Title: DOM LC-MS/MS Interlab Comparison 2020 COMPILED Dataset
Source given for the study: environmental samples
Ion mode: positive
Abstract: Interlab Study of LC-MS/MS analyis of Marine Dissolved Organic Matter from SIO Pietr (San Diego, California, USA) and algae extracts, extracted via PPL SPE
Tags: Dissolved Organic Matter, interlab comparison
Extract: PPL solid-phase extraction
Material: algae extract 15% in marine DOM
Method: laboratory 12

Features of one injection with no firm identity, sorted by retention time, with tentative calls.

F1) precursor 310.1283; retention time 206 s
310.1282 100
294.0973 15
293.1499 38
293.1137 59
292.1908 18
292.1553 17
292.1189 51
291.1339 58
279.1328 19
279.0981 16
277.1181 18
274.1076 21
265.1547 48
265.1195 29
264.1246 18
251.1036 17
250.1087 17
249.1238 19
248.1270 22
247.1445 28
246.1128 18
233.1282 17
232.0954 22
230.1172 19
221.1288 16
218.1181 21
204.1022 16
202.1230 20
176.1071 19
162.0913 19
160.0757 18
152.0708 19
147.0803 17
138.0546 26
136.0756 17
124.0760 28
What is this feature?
C15H20NO6+; most likely C15H19NO6 as [M+H]+. No structure assigned. Estimated probability 0.81.
Assigned peaks: m/z 124.0760 C7H10NO+; m/z 136.0756 C8H10NO+; m/z 138.0546 C7H8NO2+; m/z 147.0803 C10H11O+; m/z 152.0708 C8H10NO2+; m/z 160.0757 C10H10NO+; m/z 162.0913 C10H12NO+; m/z 176.1071 C11H14NO+; m/z 202.1230 C13H16NO+; m/z 204.1022 C12H14NO2+; m/z 218.1181 C13H16NO2+ (C2H4O4 lost); m/z 246.1128 C14H16NO3+ (CH2O2 + H2O lost); m/z 250.1087 C13H16NO4+ (C2H4O2 lost); m/z 264.1246 C14H18NO4+ (CH2O2 lost); m/z 274.1076 C15H16NO4+ (2 H2O lost); m/z 292.1189 C15H18NO5+ (H2O lost); m/z 294.0973 C14H16NO6+ (CH4 lost); m/z 310.1282 C15H20NO6+ (precursor)

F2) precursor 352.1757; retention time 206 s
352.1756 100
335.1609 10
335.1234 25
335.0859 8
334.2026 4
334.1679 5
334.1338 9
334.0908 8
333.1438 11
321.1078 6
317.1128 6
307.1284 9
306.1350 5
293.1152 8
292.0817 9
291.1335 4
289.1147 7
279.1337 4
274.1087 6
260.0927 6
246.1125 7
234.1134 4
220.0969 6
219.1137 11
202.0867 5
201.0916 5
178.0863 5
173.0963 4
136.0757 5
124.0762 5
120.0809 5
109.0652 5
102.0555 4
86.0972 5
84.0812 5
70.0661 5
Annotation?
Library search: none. No confident formula. Losses from the precursor: C2H6O to 306.1350. By mass alone: 124.0762 C7H10NO+, 120.0809 C8H10N+, 109.0652 C7H9O+, 102.0555 C4H8NO2+, 86.0972 C5H12N+, 84.0812 C5H10N+. Commonly read as 120.0809 (phenylalanine immonium), 86.0972 (leucine or isoleucine immonium), 84.0812 (lysine or pipecolate immonium), though other structures fit.

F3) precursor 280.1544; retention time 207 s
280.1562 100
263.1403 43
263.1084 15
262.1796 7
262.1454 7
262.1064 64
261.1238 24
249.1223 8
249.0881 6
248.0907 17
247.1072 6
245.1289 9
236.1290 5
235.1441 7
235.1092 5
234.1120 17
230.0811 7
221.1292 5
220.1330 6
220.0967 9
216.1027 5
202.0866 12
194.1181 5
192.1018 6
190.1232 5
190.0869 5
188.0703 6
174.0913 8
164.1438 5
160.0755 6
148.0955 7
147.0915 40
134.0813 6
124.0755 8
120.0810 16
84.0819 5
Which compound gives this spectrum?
Ion formula probably C15H22NO4+.

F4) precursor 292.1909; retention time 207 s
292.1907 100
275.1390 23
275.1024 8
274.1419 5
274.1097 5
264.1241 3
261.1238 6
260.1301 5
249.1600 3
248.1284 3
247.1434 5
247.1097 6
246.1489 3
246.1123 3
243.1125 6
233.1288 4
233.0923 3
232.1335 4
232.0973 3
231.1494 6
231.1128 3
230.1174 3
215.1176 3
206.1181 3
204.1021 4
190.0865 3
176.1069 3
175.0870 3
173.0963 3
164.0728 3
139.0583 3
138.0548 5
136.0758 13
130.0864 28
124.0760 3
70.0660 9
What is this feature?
Ion formula probably C17H26NO3+. This ion alone may not settle the call.

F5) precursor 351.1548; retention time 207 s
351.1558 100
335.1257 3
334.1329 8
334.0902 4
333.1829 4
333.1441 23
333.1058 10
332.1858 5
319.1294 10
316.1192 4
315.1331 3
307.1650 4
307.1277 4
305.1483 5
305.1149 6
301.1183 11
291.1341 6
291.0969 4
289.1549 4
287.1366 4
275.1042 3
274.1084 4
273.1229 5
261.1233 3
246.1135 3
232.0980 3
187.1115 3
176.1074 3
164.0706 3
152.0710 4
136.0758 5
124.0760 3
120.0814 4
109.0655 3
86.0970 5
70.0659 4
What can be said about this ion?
Ion formula probably C17H23N2O6+. Estimated probability 0.78.
Chance of each structure for C17H22N2O6 [M+H]+: NC1C2C(CC(=O)O)OCC=C3CN4CCC1(C(=O)C(=O)O)C4CC32 0.15; COCCNC(=O)c1c(-c2ccc(OC)c(OC)c2)noc1C(C)O 0.06; none of these 0.79
Assigned peaks: m/z 70.0659 C4H8N+; m/z 86.0970 C5H12N+; m/z 109.0655 C7H9O+; m/z 120.0814 C8H10N+; m/z 124.0760 C7H10NO+; m/z 136.0758 C8H10NO+; m/z 152.0710 C8H10NO2+; m/z 164.0706 C9H10NO2+; m/z 176.1074 C11H14NO+; m/z 187.1115 C13H15O+; m/z 232.0980 C13H14NO3+; m/z 246.1135 C14H16NO3+; m/z 261.1233 C14H17N2O3+ (C3H6O3 lost); m/z 274.1084 C15H16NO4+ (C2H7NO2 lost); m/z 275.1042 C14H15N2O4+ (C3H8O2 lost); m/z 287.1366 C13H21NO6+•; m/z 289.1549 C16H21N2O3+ (CH2O3 lost); m/z 291.1341 C15H19N2O4+ (C2H4O2 lost); m/z 301.1183 C16H17N2O4+ (CH6O2 lost); m/z 305.1149 C15H17N2O5+ (C2H6O lost); m/z 307.1650 C16H23N2O4+ (CO2 lost); m/z 316.1192 C17H18NO5+ (H2O + NH3 lost); m/z 319.1294 C16H19N2O5+ (CH4O lost); m/z 335.1257 C16H19N2O6+ (CH4 lost); m/z 351.1558 C17H23N2O6+ (precursor)

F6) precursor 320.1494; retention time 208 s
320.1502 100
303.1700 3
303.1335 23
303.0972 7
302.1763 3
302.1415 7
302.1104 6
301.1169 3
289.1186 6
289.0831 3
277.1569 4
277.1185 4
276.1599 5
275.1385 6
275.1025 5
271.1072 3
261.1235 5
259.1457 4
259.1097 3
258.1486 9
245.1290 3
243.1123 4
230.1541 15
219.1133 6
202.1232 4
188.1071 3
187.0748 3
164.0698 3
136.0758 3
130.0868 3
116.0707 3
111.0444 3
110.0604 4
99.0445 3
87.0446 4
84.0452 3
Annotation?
Ion formula probably C17H22NO5+.

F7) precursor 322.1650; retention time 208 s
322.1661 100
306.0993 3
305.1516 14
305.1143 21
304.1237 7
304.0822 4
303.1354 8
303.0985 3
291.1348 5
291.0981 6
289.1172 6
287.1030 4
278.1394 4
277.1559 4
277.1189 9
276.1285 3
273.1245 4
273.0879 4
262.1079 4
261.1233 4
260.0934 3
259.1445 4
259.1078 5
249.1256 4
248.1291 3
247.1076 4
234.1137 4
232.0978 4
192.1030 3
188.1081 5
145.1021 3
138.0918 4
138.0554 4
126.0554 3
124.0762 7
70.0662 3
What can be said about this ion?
Likely metal adduct ion. Estimated probability 0.53.

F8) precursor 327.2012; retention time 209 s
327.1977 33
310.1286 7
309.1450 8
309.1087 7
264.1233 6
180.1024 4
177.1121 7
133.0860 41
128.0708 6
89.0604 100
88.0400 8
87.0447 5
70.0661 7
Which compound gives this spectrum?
[M+H]+ of C14H30O8; probably heptaethylene glycol, OCCOCCOCCOCCOCCOCCOCCO or a near isomer. Estimated probability 0.77.
Chance of each structure for C14H30O8 [M+H]+: heptaethylene glycol, OCCOCCOCCOCCOCCOCCOCCO 0.12; none of these 0.88
Assigned peaks: m/z 87.0447 C4H7O2+; m/z 89.0604 C4H9O2+; m/z 177.1121 C8H17O4+

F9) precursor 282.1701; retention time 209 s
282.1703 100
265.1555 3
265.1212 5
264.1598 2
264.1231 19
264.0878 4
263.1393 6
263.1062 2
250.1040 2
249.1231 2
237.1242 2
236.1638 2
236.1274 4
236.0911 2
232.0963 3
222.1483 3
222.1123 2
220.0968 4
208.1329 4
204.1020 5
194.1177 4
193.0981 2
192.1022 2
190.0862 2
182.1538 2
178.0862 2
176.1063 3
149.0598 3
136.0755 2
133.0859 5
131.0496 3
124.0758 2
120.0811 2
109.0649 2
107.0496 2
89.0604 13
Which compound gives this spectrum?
C15H24NO4+; most likely C15H23NO4 as [M+H]+. No structure assigned.

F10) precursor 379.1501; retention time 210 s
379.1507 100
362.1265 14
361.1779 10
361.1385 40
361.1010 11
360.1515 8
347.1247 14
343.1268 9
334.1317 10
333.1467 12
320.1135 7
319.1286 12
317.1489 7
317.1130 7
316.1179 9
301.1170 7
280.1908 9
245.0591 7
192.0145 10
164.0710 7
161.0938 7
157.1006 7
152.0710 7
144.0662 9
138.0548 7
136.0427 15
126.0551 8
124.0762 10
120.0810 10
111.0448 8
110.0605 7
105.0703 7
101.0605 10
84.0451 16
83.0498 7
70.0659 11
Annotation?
Ion formula probably C18H23N2O7+. This scan alone may not settle the call. Estimated probability 0.89.
Assigned peaks: m/z 70.0659 C4H8N+; m/z 83.0498 C5H7O+; m/z 84.0451 C4H6NO+; m/z 101.0605 C5H9O2+; m/z 105.0703 C8H9+; m/z 110.0605 C6H8NO+; m/z 111.0448 C6H7O2+; m/z 120.0810 C8H10N+; m/z 124.0762 C7H10NO+; m/z 126.0551 C6H8NO2+; m/z 138.0548 C7H8NO2+; m/z 144.0662 C6H10NO3+; m/z 152.0710 C8H10NO2+; m/z 164.0710 C9H10NO2+; m/z 192.0145 C5H6NO7+; m/z 301.1170 C13H19NO7+•; m/z 316.1179 C17H18NO5+ (CH5NO2 lost); m/z 317.1130 C16H17N2O5+ (C2H6O2 lost); m/z 319.1286 C16H19N2O5+ (C2H4O2 lost); m/z 320.1135 C16H18NO6+ (C2H5NO lost); m/z 333.1467 C17H21N2O5+ (CH2O2 lost); m/z 347.1247 C17H19N2O6+ (CH4O lost); m/z 379.1507 C18H23N2O7+ (precursor)

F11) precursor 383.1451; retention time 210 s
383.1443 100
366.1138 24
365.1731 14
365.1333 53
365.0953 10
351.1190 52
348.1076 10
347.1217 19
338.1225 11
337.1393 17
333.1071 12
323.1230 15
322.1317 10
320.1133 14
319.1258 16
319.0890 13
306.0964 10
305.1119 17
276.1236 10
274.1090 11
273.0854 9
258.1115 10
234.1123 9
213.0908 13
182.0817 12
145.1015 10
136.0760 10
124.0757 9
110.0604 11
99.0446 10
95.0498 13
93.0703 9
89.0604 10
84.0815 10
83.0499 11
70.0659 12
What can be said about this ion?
Ion formula probably C17H23N2O8+. This scan alone may not settle the call. Estimated probability 0.78.
Assigned peaks: m/z 70.0659 C4H8N+; m/z 83.0499 C5H7O+; m/z 84.0815 C5H10N+; m/z 89.0604 C4H9O2+; m/z 93.0703 C7H9+; m/z 95.0498 C6H7O+; m/z 99.0446 C5H7O2+; m/z 110.0604 C6H8NO+; m/z 124.0757 C7H10NO+; m/z 136.0760 C8H10NO+; m/z 145.1015 C11H13+; m/z 182.0817 C9H12NO3+; m/z 213.0908 C14H13O2+; m/z 234.1123 C13H16NO3+; m/z 258.1115 C12H18O6+•; m/z 273.0854 C11H15NO7+•; m/z 274.1090 C15H16NO4+; m/z 276.1236 C15H18NO4+; m/z 305.1119 C12H19NO8+•; m/z 320.1133 C16H18NO6+ (CH5NO2 lost); m/z 337.1393 C16H21N2O6+ (CH2O2 lost); m/z 348.1076 C17H18NO7+ (H2O + NH3 lost); m/z 351.1190 C16H19N2O7+ (CH4O lost); m/z 383.1443 C17H23N2O8+ (precursor)

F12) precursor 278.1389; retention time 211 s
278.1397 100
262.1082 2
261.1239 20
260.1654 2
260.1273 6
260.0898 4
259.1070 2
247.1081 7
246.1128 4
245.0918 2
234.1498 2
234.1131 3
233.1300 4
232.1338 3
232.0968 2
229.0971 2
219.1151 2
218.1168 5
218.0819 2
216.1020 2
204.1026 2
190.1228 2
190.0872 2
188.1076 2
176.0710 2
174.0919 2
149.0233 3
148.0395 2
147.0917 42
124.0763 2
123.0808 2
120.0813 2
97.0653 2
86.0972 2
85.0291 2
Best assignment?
Ion formula probably C15H20NO4+. This scan alone may not settle the call.

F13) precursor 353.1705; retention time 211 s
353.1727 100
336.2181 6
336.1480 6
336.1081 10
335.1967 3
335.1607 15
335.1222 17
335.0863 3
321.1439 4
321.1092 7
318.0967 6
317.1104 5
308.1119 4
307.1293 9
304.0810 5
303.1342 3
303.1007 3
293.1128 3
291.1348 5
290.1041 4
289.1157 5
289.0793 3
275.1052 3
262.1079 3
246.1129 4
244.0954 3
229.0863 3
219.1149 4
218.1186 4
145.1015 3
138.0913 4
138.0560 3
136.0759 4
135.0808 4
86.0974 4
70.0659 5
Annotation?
Ion formula C17H25N2O6+; adduct and structure open. This ion alone may not settle the call.

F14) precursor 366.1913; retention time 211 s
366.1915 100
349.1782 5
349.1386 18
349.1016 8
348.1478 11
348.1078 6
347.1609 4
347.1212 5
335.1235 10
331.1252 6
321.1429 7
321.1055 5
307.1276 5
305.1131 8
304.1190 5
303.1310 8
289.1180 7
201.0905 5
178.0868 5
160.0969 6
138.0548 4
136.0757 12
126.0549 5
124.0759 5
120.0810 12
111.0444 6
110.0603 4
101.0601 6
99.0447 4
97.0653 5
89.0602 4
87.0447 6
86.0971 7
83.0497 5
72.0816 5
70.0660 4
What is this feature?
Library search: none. No confident formula. By mass alone: 124.0759 C7H10NO+, 120.0810 C8H10N+, 111.0444 C6H7O2+, 110.0603 C6H8NO+, 101.0601 C5H9O2+, 99.0447 C5H7O2+, 97.0653 C6H9O+, 89.0602 C4H9O2+, 87.0447 C4H7O2+, 86.0971 C5H12N+, 83.0497 C5H7O+, 72.0816 C4H10N+, 70.0660 C4H8N+. Commonly read as 120.0810 (phenylalanine immonium), 89.0602 (polyethylene glycol unit), 86.0971 (leucine or isoleucine immonium), though other structures fit.

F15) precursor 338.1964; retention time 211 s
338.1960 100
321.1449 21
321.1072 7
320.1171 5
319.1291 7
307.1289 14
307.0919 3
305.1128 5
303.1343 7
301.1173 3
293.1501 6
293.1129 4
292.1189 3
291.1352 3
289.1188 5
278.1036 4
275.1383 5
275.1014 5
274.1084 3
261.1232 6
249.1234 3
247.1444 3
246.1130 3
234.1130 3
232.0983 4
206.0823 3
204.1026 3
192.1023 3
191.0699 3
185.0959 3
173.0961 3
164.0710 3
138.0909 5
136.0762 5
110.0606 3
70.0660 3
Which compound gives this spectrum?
Ion formula C18H28NO5+; adduct and structure open. This scan alone may not settle the call.

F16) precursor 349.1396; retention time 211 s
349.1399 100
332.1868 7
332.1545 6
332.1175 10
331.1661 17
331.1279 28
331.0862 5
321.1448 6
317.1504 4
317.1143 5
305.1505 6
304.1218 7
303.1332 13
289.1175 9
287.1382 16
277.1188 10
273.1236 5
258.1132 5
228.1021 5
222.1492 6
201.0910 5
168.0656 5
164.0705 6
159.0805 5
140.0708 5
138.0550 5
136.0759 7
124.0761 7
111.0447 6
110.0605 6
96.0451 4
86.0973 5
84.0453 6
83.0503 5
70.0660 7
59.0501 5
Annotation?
Ion formula C17H21N2O6+; adduct and structure open. This scan alone may not settle the call. Estimated probability 0.95.
Assigned peaks: m/z 59.0501 C3H7O+; m/z 70.0660 C4H8N+; m/z 83.0503 C5H7O+; m/z 84.0453 C4H6NO+; m/z 86.0973 C5H12N+; m/z 96.0451 C5H6NO+; m/z 110.0605 C6H8NO+; m/z 111.0447 C6H7O2+; m/z 124.0761 C7H10NO+; m/z 136.0759 C8H10NO+; m/z 138.0550 C7H8NO2+; m/z 140.0708 C7H10NO2+; m/z 159.0805 C11H11O+; m/z 164.0705 C9H10NO2+; m/z 168.0656 C8H10NO3+; m/z 201.0910 C13H13O2+; m/z 228.1021 C14H14NO2+; m/z 258.1132 C15H16NO3+ (C2H5NO3 lost); m/z 273.1236 C15H17N2O3+ (C2H4O3 lost); m/z 277.1188 C14H17N2O4+ (C3H4O2 lost); m/z 305.1505 C16H21N2O4+ (CO2 lost); m/z 317.1143 C16H17N2O5+ (CH4O lost); m/z 321.1448 C16H21N2O5+ (CO lost); m/z 349.1399 C17H21N2O6+ (precursor)
